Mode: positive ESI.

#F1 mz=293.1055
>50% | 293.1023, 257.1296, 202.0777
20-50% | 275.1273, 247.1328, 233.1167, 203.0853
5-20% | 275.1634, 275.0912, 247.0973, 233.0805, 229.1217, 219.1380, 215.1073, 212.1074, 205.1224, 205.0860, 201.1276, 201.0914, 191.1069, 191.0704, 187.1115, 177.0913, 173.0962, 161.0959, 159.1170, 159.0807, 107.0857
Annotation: Neutral losses: HCl to 257.1296. Fragments with one fitting formula: 159.1170 C12H15+, 107.0857 C8H11+. Eluted at 5.4 min.

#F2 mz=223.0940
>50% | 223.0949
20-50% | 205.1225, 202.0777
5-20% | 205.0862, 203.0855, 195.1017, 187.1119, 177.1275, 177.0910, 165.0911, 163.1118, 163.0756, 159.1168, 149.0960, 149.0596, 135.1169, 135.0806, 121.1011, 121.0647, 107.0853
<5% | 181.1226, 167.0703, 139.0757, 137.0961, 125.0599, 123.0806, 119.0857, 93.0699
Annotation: C10H16NaO4+; most likely C10H16O4 as [M+Na]+. No structure assigned. Eluted at 5.4 min.

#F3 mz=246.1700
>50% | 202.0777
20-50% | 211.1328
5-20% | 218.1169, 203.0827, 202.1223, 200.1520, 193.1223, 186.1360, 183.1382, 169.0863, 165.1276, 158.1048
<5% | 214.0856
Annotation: Best ion formula, uncertain: C12H24NO4+. The call may need more than this one scan. Eluted at 5.4 min.

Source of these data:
Listed for the study as a whole: Synechococcus, environmental samples
Instrument: Orbitrap Exploris 480
Material: DOM extract with high algal extract (45 ug)
Method: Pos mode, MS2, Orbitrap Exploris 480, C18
Data set: DOM Interlab Ring Trial LCMS - Lab 26
Tags: LCMS, DOM, Algal, Interlab
